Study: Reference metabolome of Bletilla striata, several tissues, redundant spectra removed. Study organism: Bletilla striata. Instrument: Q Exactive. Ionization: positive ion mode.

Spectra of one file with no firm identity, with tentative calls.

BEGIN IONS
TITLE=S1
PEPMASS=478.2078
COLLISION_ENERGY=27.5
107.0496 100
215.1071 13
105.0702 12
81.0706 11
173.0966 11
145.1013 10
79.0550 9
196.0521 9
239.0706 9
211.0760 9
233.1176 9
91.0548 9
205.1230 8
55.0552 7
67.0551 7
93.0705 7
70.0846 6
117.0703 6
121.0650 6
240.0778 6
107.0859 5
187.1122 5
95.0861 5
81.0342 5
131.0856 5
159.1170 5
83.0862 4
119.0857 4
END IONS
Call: Candidate ion formulas, none certain: C24H32NO9+ 0.65. If C24H32NO9+: main product ions: 239.0706 C15H11O3+, 233.1176 C14H17O3+, 215.1071 C14H15O2+, 211.0760 C14H11O2+, 205.1230 C13H17O2+, 187.1122 C13H15O+, 173.0966 C12H13O+, 159.1170 C12H15+, 145.1013 C11H13+, 131.0856 C10H11+, 121.0650 C8H9O+, 119.0857 C9H11+, 117.0703 C9H9+, 107.0859 C8H11+, 107.0496 C7H7O+, 105.0702 C8H9+, 95.0861 C7H11+, 93.0705 C7H9+, 91.0548 C7H7+, 83.0862 C6H11+, 81.0706 C6H9+, 81.0342 C5H5O+, 79.0550 C6H7+, 67.0551 C5H7+, 55.0552 C4H7+.

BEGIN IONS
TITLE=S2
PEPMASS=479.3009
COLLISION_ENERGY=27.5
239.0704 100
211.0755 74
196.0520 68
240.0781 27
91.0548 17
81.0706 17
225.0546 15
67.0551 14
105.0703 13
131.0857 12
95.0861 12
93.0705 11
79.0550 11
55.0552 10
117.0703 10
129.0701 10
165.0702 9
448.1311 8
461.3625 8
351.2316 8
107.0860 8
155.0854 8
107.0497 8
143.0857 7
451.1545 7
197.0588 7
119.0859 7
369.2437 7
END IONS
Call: Tentative composition C27H43O7+. This spectrum alone may not be enough to confirm it.
Peak formulas, by exact mass: m/z 55.0552 C4H7+; m/z 67.0551 C5H7+; m/z 79.0550 C6H7+; m/z 81.0706 C6H9+; m/z 91.0548 C7H7+; m/z 93.0705 C7H9+; m/z 95.0861 C7H11+; m/z 105.0703 C8H9+; m/z 107.0497 C7H7O+; m/z 107.0860 C8H11+; m/z 117.0703 C9H9+; m/z 119.0859 C9H11+; m/z 129.0701 C10H9+; m/z 131.0857 C10H11+; m/z 143.0857 C11H11+; m/z 155.0854 C12H11+; m/z 165.0702 C13H9+; m/z 196.0520 C13H8O2+•; m/z 211.0755 C14H11O2+; m/z 225.0546 C14H9O3+; m/z 239.0704 C15H11O3+; m/z 240.0781 C15H12O3+•; m/z 369.2437 C24H33O3+

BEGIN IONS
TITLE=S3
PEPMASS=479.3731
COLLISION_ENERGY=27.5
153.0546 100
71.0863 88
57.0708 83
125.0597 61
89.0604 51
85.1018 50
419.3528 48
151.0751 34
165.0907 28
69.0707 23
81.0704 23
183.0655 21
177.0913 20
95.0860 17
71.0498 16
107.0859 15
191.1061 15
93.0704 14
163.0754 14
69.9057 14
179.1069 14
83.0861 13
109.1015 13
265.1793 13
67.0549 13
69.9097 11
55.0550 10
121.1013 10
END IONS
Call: Tentative composition C29H51O5+.
Peak formulas, by exact mass: m/z 55.0550 C4H7+; m/z 57.0708 C4H9+; m/z 67.0549 C5H7+; m/z 69.0707 C5H9+; m/z 71.0498 C4H7O+; m/z 71.0863 C5H11+; m/z 81.0704 C6H9+; m/z 83.0861 C6H11+; m/z 85.1018 C6H13+; m/z 93.0704 C7H9+; m/z 95.0860 C7H11+; m/z 107.0859 C8H11+; m/z 109.1015 C8H13+; m/z 121.1013 C9H13+; m/z 125.0597 C7H9O2+; m/z 151.0751 C9H11O2+; m/z 153.0546 C8H9O3+; m/z 163.0754 C10H11O2+; m/z 165.0907 C10H13O2+; m/z 177.0913 C11H13O2+; m/z 179.1069 C11H15O2+; m/z 183.0655 C9H11O4+; m/z 419.3528 C27H47O3+ loss of C2H4O2

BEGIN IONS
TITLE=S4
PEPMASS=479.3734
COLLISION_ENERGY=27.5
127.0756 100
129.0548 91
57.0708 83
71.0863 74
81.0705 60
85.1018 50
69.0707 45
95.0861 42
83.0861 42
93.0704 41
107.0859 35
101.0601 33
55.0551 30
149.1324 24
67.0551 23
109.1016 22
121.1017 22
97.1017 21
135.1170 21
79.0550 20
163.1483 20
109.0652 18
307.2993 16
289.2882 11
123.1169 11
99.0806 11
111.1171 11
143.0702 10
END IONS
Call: Small ions: 163.1483 C12H19+, 143.0702 C7H11O3+, 135.1170 C10H15+, 129.0548 C6H9O3+, 127.0756 C7H11O2+, 123.1169 C9H15+, 121.1017 C9H13+, 111.1171 C8H15+, 109.1016 C8H13+, 109.0652 C7H9O+, 107.0859 C8H11+, 101.0601 C5H9O2+, 99.0806 C6H11O+, 97.1017 C7H13+, 95.0861 C7H11+, 93.0704 C7H9+, 85.1018 C6H13+, 83.0861 C6H11+, 81.0705 C6H9+, 79.0550 C6H7+.

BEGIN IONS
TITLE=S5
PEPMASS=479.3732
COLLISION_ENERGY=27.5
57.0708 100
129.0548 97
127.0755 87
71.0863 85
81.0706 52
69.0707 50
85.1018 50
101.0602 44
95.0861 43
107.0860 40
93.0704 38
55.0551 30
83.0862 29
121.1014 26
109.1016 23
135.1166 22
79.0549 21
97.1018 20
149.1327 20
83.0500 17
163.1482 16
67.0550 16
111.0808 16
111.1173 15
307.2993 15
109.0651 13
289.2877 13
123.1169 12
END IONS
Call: Small ions: 163.1482 C12H19+, 149.1327 C11H17+, 129.0548 C6H9O3+, 127.0755 C7H11O2+, 123.1169 C9H15+, 121.1014 C9H13+, 111.1173 C8H15+, 111.0808 C7H11O+, 109.1016 C8H13+, 109.0651 C7H9O+, 107.0860 C8H11+, 101.0602 C5H9O2+, 97.1018 C7H13+, 95.0861 C7H11+, 93.0704 C7H9+, 85.1018 C6H13+, 83.0862 C6H11+, 81.0706 C6H9+, 79.0549 C6H7+.

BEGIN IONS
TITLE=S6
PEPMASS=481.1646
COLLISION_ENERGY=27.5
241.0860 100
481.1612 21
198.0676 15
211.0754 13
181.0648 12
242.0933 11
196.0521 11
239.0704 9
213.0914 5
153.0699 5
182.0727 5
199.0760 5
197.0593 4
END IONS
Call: Tentative composition C30H25O6+.
Peak formulas, by exact mass: m/z 153.0699 C12H9+; m/z 181.0648 C13H9O+; m/z 196.0521 C13H8O2+•; m/z 198.0676 C13H10O2+•; m/z 199.0760 C13H11O2+; m/z 211.0754 C14H11O2+; m/z 213.0914 C14H13O2+; m/z 239.0704 C15H11O3+; m/z 241.0860 C15H13O3+; m/z 481.1612 precursor

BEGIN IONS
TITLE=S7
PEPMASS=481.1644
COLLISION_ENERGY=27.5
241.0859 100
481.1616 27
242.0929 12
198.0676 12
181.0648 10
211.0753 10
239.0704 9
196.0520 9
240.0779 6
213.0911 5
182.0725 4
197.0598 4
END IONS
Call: Tentative composition C30H25O6+.
Peak formulas, by exact mass: m/z 181.0648 C13H9O+; m/z 197.0598 C13H9O2+; m/z 198.0676 C13H10O2+•; m/z 211.0753 C14H11O2+; m/z 213.0911 C14H13O2+; m/z 239.0704 C15H11O3+; m/z 241.0859 C15H13O3+; m/z 481.1616 precursor

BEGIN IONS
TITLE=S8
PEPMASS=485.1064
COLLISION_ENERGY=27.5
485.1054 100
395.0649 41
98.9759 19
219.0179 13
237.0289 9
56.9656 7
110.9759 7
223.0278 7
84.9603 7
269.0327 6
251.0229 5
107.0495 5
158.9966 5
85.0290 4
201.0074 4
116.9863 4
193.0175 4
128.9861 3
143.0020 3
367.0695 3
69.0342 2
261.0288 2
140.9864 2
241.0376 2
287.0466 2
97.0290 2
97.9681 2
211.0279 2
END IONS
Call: Small ions: 107.0495 C7H7O+, 85.0290 C4H5O2+, 69.0342 C4H5O+.

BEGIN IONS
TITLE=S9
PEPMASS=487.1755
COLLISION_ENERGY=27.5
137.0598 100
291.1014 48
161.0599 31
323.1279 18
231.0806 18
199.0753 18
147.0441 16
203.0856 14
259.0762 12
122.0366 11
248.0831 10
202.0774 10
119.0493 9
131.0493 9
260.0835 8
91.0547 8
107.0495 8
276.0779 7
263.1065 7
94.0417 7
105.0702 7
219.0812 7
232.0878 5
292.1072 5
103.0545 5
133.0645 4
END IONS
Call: C29H27O7+; most likely C29H26O7 as [M+H]+. No structure assigned.
Peak formulas, by exact mass: m/z 91.0547 C7H7+; m/z 103.0545 C8H7+; m/z 105.0702 C8H9+; m/z 107.0495 C7H7O+; m/z 119.0493 C8H7O+; m/z 122.0366 C7H6O2+•; m/z 131.0493 C9H7O+; m/z 133.0645 C9H9O+; m/z 137.0598 C8H9O2+; m/z 147.0441 C9H7O2+; m/z 161.0599 C10H9O2+; m/z 199.0753 C13H11O2+; m/z 203.0856 C16H11+; m/z 219.0812 C16H11O+; m/z 231.0806 C17H11O+; m/z 259.0762 C18H11O2+; m/z 323.1279 C20H19O4+

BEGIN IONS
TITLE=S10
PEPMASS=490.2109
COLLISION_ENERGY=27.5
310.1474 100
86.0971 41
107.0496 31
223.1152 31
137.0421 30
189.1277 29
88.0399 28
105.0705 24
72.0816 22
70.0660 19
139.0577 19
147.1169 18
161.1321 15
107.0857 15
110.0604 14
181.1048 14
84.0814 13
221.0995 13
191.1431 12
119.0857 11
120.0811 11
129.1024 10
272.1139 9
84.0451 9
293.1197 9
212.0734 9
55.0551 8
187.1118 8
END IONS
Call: Precursor loses C6H12O6 to 310.1474. Small ions: 147.1169 C11H15+, 129.1024 C6H13N2O+, 120.0811 C8H10N+, 119.0857 C9H11+, 110.0604 C6H8NO+, 107.0857 C8H11+, 107.0496 C7H7O+, 105.0705 C8H9+, 88.0399 C3H6NO2+, 86.0971 C5H12N+, 84.0814 C5H10N+, 84.0451 C4H6NO+. Candidate ion formulas, none certain: C22H36NO9S+ 0.31.

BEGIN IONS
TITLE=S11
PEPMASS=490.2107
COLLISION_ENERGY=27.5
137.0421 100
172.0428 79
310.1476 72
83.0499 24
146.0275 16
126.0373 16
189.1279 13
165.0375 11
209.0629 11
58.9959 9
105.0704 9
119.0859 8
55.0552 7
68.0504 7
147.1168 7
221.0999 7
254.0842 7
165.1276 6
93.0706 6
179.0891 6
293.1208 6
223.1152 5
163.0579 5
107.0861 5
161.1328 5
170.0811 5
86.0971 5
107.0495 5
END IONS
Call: Precursor loses C6H12O6 to 310.1476. Candidate ion formulas, none certain: C22H36NO9S+ 0.52. If C22H36NO9S+: main product ions: 310.1476 C16H24NO3S+, 293.1208 C16H21O3S+, 223.1152 C13H19OS+, 221.0999 C13H17OS+, 209.0629 C11H13O2S+, 189.1279 C13H17O+, 179.0891 C11H15S+, 172.0428 C7H10NO2S+, 170.0811 C8H12NO3+, 165.1276 C11H17O+, 165.0375 C9H9OS+, 163.0579 C10H11S+, 161.1328 C12H17+, 147.1168 C11H15+, 137.0421 C8H9S+, 119.0859 C9H11+, 107.0861 C8H11+, 107.0495 C7H7O+, 105.0704 C8H9+, 93.0706 C7H9+, 83.0499 C5H7O+, 58.9959 C2H3S+, 55.0552 C4H7+.

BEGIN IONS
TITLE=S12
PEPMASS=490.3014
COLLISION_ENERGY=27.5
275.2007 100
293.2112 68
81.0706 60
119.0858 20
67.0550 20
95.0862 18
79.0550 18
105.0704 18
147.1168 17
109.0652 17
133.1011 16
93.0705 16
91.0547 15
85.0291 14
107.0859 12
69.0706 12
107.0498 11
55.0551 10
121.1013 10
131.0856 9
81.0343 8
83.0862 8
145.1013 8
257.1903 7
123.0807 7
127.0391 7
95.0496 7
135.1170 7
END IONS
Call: Tentative composition C24H44NO9+.
Peak formulas, by exact mass: m/z 55.0551 C4H7+; m/z 67.0550 C5H7+; m/z 69.0706 C5H9+; m/z 79.0550 C6H7+; m/z 81.0343 C5H5O+; m/z 81.0706 C6H9+; m/z 83.0862 C6H11+; m/z 85.0291 C4H5O2+; m/z 91.0547 C7H7+; m/z 93.0705 C7H9+; m/z 95.0496 C6H7O+; m/z 95.0862 C7H11+; m/z 105.0704 C8H9+; m/z 107.0498 C7H7O+; m/z 107.0859 C8H11+; m/z 109.0652 C7H9O+; m/z 119.0858 C9H11+; m/z 121.1013 C9H13+; m/z 123.0807 C8H11O+; m/z 127.0391 C6H7O3+; m/z 131.0856 C10H11+; m/z 133.1011 C10H13+; m/z 135.1170 C10H15+; m/z 145.1013 C11H13+; m/z 147.1168 C11H15+; m/z 257.1903 C18H25O+; m/z 293.2112 C18H29O3+

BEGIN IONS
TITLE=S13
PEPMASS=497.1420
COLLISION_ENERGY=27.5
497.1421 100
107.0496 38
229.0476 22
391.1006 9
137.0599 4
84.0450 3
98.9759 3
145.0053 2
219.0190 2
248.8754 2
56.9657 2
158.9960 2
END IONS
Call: Tentative composition C24H26NaO10+.
Peak formulas, by exact mass: m/z 107.0496 C7H7O+; m/z 137.0599 C8H9O2+; m/z 229.0476 C11H10NaO4+; m/z 391.1006 C17H20NaO9+; m/z 497.1421 precursor

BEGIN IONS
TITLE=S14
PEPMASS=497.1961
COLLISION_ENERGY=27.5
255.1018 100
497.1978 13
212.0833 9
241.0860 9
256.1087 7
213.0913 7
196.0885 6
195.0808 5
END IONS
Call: Tentative composition C31H29O6+.
Peak formulas, by exact mass: m/z 195.0808 C14H11O+; m/z 213.0913 C14H13O2+; m/z 241.0860 C15H13O3+; m/z 255.1018 C16H15O3+; m/z 497.1978 precursor

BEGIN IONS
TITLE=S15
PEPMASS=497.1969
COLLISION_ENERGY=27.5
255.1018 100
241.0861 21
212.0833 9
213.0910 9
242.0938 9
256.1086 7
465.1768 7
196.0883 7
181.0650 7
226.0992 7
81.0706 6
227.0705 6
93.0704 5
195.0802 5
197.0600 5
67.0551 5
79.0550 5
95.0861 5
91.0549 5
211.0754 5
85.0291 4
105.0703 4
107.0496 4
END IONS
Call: Tentative composition C31H29O6+.
Peak formulas, by exact mass: m/z 67.0551 C5H7+; m/z 79.0550 C6H7+; m/z 81.0706 C6H9+; m/z 85.0291 C4H5O2+; m/z 91.0549 C7H7+; m/z 93.0704 C7H9+; m/z 95.0861 C7H11+; m/z 105.0703 C8H9+; m/z 107.0496 C7H7O+; m/z 181.0650 C13H9O+; m/z 195.0802 C14H11O+; m/z 197.0600 C13H9O2+; m/z 211.0754 C14H11O2+; m/z 213.0910 C14H13O2+; m/z 227.0705 C14H11O3+; m/z 241.0861 C15H13O3+; m/z 255.1018 C16H15O3+

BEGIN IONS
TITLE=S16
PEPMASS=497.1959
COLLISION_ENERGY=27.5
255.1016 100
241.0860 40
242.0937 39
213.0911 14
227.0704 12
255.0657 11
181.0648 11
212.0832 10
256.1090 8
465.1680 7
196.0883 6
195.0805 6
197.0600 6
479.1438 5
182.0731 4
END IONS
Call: Tentative composition C31H29O6+.
Peak formulas, by exact mass: m/z 181.0648 C13H9O+; m/z 195.0805 C14H11O+; m/z 197.0600 C13H9O2+; m/z 212.0832 C14H12O2+•; m/z 213.0911 C14H13O2+; m/z 227.0704 C14H11O3+; m/z 241.0860 C15H13O3+; m/z 242.0937 C15H14O3+•; m/z 255.0657 C15H11O4+; m/z 255.1016 C16H15O3+

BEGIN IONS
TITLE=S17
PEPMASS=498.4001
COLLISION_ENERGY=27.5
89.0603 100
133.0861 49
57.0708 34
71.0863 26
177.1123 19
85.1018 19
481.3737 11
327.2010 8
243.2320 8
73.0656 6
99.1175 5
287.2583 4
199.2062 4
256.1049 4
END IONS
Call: Tentatively CCCCCCCCCCCOCCOCCOCCOCCOCCOCCOCCO or a related isomer (C25H52O8, [M+NH4]+). Likely class: Organooxygen compounds.
Peak formulas, by exact mass: m/z 57.0708 C4H9+; m/z 71.0863 C5H11+; m/z 73.0656 C4H9O+; m/z 85.1018 C6H13+; m/z 89.0603 C4H9O2+; m/z 99.1175 C7H15+; m/z 133.0861 C6H13O3+; m/z 177.1123 C8H17O4+; m/z 199.2062 C13H27O+; m/z 243.2320 C15H31O2+; m/z 481.3737 C25H53O8+ loss of NH3
Ranked candidates for C25H52O8 [M+NH4]+: 0.30 CCCCCCCCCCOCC(C)OCCOCCOCCOCCOCCOCCO; 0.12 CCCCCCCCCCCOCCOCCOCCOCCOCCOCCOCCO; 0.58 other

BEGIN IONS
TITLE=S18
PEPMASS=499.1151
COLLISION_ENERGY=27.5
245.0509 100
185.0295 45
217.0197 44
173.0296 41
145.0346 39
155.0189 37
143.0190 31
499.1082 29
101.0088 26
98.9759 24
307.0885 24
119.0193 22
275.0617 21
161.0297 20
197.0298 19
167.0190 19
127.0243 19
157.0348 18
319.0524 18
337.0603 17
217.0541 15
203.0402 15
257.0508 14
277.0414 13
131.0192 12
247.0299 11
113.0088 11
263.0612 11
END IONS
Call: Precursor loses C6H12O6 to 319.0524. Candidate ion formulas, none certain: C22H24N2NaO8S+ 0.18.

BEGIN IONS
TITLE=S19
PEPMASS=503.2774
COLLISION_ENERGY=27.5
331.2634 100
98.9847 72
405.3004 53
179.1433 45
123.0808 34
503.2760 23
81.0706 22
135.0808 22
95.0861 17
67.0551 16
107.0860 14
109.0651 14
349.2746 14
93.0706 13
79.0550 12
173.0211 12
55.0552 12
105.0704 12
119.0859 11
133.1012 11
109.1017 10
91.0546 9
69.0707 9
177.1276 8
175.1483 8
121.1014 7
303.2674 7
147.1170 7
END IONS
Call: Tentative composition C25H44O8P+.
Peak formulas, by exact mass: m/z 55.0552 C4H7+; m/z 67.0551 C5H7+; m/z 69.0707 C5H9+; m/z 79.0550 C6H7+; m/z 81.0706 C6H9+; m/z 91.0546 C7H7+; m/z 93.0706 C7H9+; m/z 95.0861 C7H11+; m/z 98.9847 H4O4P+; m/z 105.0704 C8H9+; m/z 107.0860 C8H11+; m/z 109.0651 C7H9O+; m/z 109.1017 C8H13+; m/z 119.0859 C9H11+; m/z 121.1014 C9H13+; m/z 123.0808 C8H11O+; m/z 133.1012 C10H13+; m/z 135.0808 C9H11O+; m/z 147.1170 C11H15+; m/z 173.0211 C3H10O6P+; m/z 175.1483 C13H19+; m/z 177.1276 C12H17O+; m/z 179.1433 C12H19O+; m/z 331.2634 C22H35O2+; m/z 349.2746 C22H37O3+; m/z 405.3004 C25H41O4+ loss of H3PO4; m/z 503.2760 precursor
